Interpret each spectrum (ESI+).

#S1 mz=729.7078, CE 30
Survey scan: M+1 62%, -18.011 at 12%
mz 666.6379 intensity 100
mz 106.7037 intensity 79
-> Best ion formula, uncertain: C44H93N2O5+. Another ion of the same compound would help confirm this. Estimated probability 0.64. Retention 18.4 min.
Peaks:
- 666.6379 C42H84NO4+ (C2H9NO lost)

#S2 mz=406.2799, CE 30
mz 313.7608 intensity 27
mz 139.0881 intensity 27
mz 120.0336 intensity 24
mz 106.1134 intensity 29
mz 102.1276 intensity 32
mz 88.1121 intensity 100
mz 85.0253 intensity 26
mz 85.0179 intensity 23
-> Best ion formula, uncertain: C20H40NO7+. Another ion of the same compound would help confirm this. Some main peaks are unassigned, so the spectrum may be mixed. The spectrum may be mixed. Retention 18.4 min.

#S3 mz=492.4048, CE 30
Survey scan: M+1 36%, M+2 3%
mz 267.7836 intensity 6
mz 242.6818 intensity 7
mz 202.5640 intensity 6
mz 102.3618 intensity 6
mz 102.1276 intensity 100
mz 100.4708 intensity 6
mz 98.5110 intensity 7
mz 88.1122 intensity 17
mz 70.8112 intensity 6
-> Best ion formula, uncertain: C30H54NO4+. Estimated probability 0.72. Retention 18.4 min.
Peaks:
- 88.1122 C5H14N+
- 102.1276 C6H16N+

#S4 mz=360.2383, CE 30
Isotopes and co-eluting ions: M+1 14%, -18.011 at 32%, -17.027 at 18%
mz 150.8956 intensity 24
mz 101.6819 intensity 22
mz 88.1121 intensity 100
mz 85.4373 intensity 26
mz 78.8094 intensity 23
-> Best ion formula, uncertain: C18H34NO6+. Another ion of the same compound would help confirm this. Estimated probability 0.65. Retention 18.4 min.
Peaks:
- 88.1121 C5H14N+

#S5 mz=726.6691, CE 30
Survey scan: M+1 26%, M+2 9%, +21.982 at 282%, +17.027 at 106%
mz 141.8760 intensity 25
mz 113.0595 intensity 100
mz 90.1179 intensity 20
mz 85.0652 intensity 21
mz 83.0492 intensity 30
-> Small ions: 113.0595 C6H9O2+, 83.0492 C5H7O+. Retention 18.4 min.

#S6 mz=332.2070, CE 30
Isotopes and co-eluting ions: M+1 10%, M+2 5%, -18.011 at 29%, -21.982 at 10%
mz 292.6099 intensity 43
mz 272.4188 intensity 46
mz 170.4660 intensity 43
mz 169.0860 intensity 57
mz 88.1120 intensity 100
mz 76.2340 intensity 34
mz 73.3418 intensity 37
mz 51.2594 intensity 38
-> Best ion formula, uncertain: C16H30NO6+. Another ion of the same compound would help confirm this. Some main peaks are unassigned, so the spectrum may be mixed. Retention 18.4 min.

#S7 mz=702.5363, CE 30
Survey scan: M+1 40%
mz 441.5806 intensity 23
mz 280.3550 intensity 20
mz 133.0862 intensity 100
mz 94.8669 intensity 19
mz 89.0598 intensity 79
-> Likely formula C35H72O12 ([M+NH4]+, ion C35H76NO12+). Estimated probability 0.72. Retention 18.4 min.
Peaks:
- 89.0598 C4H9O2+
- 133.0862 C6H13O3+
Candidates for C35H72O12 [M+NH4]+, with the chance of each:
- CCCCCCCCCCCCCOCCOCCOCCOCCOCCOCCOCCOCCOCCOCCOCCO (0.09)
- CCCCCCCOCCOCCOCCOCCOCCOCCOCCOCCOCCOCCOCCOCCCCCC (0.03)
- none of these (0.88)

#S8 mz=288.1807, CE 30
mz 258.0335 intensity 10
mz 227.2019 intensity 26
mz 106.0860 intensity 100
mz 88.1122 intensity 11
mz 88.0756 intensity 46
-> Formula candidates: C14H26NO5+ (71% of fragment height). Under C14H26NO5+: main product ions: 106.0860 C4H12NO2+, 88.1122 C5H14N+, 88.0756 C4H10NO+. The spectrum may be mixed. Retention 18.4 min.

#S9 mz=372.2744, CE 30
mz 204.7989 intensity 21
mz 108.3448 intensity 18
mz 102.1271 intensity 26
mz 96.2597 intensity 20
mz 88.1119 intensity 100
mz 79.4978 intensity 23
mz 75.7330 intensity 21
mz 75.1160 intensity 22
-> Best ion formula, uncertain: C20H38NO5+. Estimated probability 0.89. The spectrum may be mixed. Retention 18.4 min.
Peaks:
- 88.1119 C5H14N+
- 102.1271 C6H16N+
Candidates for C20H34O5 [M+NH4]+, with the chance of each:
- PGD1, CCCCCC(O)C=CC1C(=O)CC(O)C1CCCCCCC(=O)O (0.26)
- alprostadil, CCCCCC(O)C=CC1C(O)CC(=O)C1CCCCCCC(=O)O (0.04)
- none of these (0.70)

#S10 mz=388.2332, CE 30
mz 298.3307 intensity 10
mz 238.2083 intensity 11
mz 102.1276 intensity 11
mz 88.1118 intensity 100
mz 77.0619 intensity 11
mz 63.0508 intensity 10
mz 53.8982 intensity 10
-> Small ions: 102.1276 C6H16N+, 88.1118 C5H14N+. The spectrum may be mixed. Retention 18.4 min.

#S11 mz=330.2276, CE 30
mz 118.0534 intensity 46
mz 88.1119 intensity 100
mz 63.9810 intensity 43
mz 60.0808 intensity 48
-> Best ion formula, uncertain: C17H32NO5+. Estimated probability 0.64. The spectrum may be mixed. Retention 18.4 min.
Peaks:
- 60.0808 C3H10N+
- 88.1119 C5H14N+

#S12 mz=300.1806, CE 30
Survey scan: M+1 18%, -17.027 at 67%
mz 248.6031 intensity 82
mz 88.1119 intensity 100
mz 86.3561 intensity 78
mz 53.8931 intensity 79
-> Best ion formula, uncertain: C15H26NO5+. Another ion of the same compound would help confirm this. Some main peaks are unassigned, so the spectrum may be mixed. Retention 18.4 min.

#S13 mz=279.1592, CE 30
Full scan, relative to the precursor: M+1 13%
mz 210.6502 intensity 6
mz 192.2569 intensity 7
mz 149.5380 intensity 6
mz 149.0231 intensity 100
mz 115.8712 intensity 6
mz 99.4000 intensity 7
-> Composition C16H23O4+; not identified further. Likely class: Benzene and substituted derivatives. A better scan would help confirm this. Estimated probability 0.98. Retention 18.4 min.
Peaks:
- 149.0231 C8H5O3+ (C8H18O lost)
Candidates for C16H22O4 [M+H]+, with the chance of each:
- Dibutyl phthalate, CCCCOC(=O)c1ccccc1C(=O)OCCCC (0.23)
- Octyl hydrogen phthalate, CCCCCCCCOC(=O)c1ccccc1C(=O)O (0.05)
- Diisobutyl phthalate, CC(C)COC(=O)c1ccccc1C(=O)OCC(C)C (0.05)
- none of these (0.67)

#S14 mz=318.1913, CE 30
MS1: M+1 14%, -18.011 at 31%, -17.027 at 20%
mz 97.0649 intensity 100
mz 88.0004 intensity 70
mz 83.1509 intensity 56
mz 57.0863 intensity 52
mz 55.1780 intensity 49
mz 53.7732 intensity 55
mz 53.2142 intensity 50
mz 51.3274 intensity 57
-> Best ion formula, uncertain: C15H28NO6+. A better scan would help confirm this. Some main peaks are unassigned, so the spectrum may be mixed. Retention 18.5 min.

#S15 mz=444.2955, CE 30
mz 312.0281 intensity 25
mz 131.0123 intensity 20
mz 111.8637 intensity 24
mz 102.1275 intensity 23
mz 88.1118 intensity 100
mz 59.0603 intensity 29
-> Small ions: 102.1275 C6H16N+, 88.1118 C5H14N+, 59.0603 C2H7N2+. The spectrum may be mixed. Retention 18.5 min.

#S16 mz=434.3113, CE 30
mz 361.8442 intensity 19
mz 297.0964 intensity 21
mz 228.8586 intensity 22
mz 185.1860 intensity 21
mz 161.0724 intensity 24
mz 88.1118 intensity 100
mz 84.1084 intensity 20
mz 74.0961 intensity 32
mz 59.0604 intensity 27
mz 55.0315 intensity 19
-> Best ion formula, uncertain: C22H44NO7+. Some main peaks are unassigned, so the spectrum may be mixed. The spectrum may be mixed. Retention 18.5 min.

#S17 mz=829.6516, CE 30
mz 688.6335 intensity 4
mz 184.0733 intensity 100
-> Likely the lipid PE 42:2 (C47H90NO8P, [M+H]+). The selected precursor is its M+1 isotope peak. Estimated probability 0.81. The spectrum may be mixed. Retention 18.5 min.

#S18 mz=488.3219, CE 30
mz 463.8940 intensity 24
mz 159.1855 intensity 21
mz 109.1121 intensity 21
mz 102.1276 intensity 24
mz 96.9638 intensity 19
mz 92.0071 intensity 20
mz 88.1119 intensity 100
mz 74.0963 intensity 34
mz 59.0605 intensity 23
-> Small ions: 159.1855 C9H23N2+, 102.1276 C6H16N+, 88.1119 C5H14N+, 74.0963 C4H12N+, 59.0605 C2H7N2+. The spectrum may be mixed. Retention 18.5 min.

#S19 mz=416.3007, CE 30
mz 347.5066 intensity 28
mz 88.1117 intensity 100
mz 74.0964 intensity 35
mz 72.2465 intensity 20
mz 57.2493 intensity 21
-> Best ion formula, uncertain: C22H42NO6+. A better scan would help confirm this. Estimated probability 0.83. The spectrum may be mixed. Retention 18.5 min.
Peaks:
- 74.0964 C4H12N+
- 88.1117 C5H14N+

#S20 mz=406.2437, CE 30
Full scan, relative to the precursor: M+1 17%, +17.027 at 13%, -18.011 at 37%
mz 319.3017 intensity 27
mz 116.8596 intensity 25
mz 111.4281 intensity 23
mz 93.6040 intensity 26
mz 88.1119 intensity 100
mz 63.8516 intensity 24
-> Best ion formula, uncertain: C19H36NO8+. Another ion of the same compound would help confirm this. Some main peaks are unassigned, so the spectrum may be mixed. Retention 18.5 min.

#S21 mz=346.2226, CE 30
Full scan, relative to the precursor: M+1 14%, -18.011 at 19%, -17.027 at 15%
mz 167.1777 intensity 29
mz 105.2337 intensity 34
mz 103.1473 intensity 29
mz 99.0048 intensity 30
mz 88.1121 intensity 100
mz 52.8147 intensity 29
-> Best ion formula, uncertain: C17H32NO6+. A better scan would help confirm this. Some main peaks are unassigned, so the spectrum may be mixed. Retention 18.5 min.

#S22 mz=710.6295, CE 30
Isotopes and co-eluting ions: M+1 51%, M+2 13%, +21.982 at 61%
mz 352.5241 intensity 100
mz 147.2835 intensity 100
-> Best ion formula, uncertain: C43H84NO6+. A better scan would help confirm this. Some main peaks are unassigned, so the spectrum may be mixed. Retention 18.5 min.

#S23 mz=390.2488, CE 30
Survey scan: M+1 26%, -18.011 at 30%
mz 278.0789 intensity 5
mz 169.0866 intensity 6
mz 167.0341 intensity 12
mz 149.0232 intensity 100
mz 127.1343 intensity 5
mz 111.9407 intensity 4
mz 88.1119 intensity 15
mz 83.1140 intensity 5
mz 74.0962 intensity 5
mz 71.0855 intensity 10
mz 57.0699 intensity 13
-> Best ion formula, uncertain: C19H36NO7+. Another ion of the same compound would help confirm this. Estimated probability 0.74. Retention 18.5 min.
Peaks:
- 57.0699 C4H9+
- 71.0855 C5H11+
- 74.0962 C4H12N+
- 88.1119 C5H14N+
- 149.0232 C8H5O3+
- 167.0341 C8H7O4+
- 169.0866 C9H13O3+

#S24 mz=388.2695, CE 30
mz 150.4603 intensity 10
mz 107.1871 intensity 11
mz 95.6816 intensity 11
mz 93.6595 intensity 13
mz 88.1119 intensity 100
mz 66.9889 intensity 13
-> Best ion formula, uncertain: C20H38NO6+. A better scan would help confirm this. Estimated probability 0.77. The spectrum may be mixed. Retention 18.5 min.
Peaks:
- 88.1119 C5H14N+

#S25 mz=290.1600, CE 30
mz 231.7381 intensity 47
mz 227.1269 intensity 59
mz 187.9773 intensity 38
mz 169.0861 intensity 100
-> Best ion formula, uncertain: C13H24NO6+. Estimated probability 0.73. The spectrum may be mixed. Retention 18.5 min.
Peaks:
- 169.0861 C9H13O3+ (C4H11NO3 lost)
- 227.1269 C12H19O4+ (CH5NO2 lost)
Candidates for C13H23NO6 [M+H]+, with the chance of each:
- diethyl 2-[(2S)-4-methyl-1-nitropentan-2-yl]propanedioate, CCOC(=O)C(C(=O)OCC)C(CC(C)C)C[N+](=O)[O-] (0.18)
- none of these (0.82)

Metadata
Source: Caenorhabditis elegans
MS platform: Thermo Orbitrap ID-X Tribrid
Study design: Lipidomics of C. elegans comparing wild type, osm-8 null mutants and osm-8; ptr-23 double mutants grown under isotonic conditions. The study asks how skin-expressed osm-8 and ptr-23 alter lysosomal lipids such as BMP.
Material: whole worms (day 1 adults)
Time: day 1 adult
Medium: NGM plates with OP50, 51 mM NaCl
Genotype: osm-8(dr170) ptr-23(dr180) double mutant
Method: positive mode lipidomics, C18
Dataset: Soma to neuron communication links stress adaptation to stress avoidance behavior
